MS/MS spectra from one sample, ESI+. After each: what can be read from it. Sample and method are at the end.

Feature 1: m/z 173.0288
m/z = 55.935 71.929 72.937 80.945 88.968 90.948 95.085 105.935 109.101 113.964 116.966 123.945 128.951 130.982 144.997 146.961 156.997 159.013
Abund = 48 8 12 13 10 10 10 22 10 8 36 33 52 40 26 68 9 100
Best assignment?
Reads as inorganic or metal-containing ion. Retention 3.9 min.

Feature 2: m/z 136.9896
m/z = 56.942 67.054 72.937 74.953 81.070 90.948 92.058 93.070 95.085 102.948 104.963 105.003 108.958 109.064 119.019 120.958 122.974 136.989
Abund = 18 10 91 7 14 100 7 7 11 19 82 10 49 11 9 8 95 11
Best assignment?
Reads as inorganic or metal-containing ion. Retention 3.9 min.

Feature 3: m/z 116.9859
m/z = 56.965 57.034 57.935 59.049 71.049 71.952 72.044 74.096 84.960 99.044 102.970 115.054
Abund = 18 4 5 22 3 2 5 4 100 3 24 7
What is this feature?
Reads as inorganic or metal-containing ion. Retention 3.9 min.

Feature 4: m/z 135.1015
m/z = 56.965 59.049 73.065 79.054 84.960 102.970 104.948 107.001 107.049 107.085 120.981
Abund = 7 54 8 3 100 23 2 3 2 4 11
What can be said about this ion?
Ion formula C6H15O3+; adduct and structure open. This scan alone may not settle the call. Much of the strong signal is not assigned to this ion. Retention 4.0 min.

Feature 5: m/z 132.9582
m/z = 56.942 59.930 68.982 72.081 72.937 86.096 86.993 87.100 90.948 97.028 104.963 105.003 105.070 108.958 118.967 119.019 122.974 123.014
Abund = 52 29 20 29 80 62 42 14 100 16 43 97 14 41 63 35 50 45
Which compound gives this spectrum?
Reads as inorganic or metal-containing ion. Retention 4.0 min.

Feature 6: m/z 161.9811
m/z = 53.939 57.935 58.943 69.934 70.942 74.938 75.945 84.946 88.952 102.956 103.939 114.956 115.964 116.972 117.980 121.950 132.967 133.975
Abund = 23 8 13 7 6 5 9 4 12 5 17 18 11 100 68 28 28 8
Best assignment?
Reads as inorganic or metal-containing ion. Retention 4.0 min.

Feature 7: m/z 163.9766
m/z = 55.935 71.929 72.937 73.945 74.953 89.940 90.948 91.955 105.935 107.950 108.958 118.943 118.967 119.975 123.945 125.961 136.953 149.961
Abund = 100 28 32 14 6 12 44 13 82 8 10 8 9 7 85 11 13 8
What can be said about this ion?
Reads as inorganic or metal-containing ion. Retention 4.0 min.

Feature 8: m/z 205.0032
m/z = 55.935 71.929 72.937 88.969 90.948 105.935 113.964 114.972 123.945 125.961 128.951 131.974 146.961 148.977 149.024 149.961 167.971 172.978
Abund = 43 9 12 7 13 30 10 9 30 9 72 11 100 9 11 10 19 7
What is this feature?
Reads as inorganic or metal-containing ion. Retention 4.0 min.

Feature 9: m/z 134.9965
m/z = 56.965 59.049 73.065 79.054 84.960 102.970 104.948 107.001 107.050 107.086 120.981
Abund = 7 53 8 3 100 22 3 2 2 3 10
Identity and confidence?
Probably not a sample metabolite as such: calcium adduct ion, CaC2H7O4+. Retention 4.0 min.

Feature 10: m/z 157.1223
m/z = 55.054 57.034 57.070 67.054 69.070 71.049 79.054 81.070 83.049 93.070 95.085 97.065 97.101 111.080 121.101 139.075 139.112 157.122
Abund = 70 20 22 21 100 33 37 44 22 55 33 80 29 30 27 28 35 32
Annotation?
Precursor loses H2O to 139.112, 2 H2O to 121.101, C2H6O to 111.080, C2H4O2 to 97.101. Small ions: 139.112 C9H15O+, 111.080 C7H11O+, 97.101 C7H13+, 97.065 C6H9O+, 95.085 C7H11+, 83.049 C5H7O+, 81.070 C6H9+, 71.049 C4H7O+, 69.070 C5H9+, 67.054 C5H7+, 57.070 C4H9+, 57.034 C3H5O+, 55.054 C4H7+. Retention 4.0 min.

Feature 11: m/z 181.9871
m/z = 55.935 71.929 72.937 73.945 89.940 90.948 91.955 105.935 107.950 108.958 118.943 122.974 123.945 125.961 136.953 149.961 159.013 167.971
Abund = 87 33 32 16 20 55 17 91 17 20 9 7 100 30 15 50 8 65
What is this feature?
Reads as inorganic or metal-containing ion. Retention 4.0 min.

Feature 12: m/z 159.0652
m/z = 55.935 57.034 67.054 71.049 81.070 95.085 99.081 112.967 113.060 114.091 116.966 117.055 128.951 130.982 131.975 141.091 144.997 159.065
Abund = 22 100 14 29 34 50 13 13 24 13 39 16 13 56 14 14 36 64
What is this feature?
Ion C7H11O4+, likely [M+H]+ of C7H10O4; structure open. Retention 4.0 min.

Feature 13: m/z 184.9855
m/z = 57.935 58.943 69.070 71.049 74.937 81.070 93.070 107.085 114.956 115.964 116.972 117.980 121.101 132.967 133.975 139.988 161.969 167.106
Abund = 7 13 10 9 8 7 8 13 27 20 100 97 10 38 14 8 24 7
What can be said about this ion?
Reads as inorganic or metal-containing ion. Retention 4.0 min.

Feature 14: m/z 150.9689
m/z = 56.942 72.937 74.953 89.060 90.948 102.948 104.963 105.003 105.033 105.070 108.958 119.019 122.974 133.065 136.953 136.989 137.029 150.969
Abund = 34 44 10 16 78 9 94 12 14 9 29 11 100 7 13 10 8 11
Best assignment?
Reads as inorganic or metal-containing ion. Retention 4.0 min.

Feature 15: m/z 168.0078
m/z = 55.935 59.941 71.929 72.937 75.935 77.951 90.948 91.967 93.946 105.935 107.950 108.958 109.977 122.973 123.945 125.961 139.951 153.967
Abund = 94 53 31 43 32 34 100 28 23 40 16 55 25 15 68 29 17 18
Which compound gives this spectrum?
Reads as inorganic or metal-containing ion. Retention 4.0 min.

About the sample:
MS platform: Q Exactive
This injection: run type: blank
Data set: BAAT knockout mouse metabolome
Accession: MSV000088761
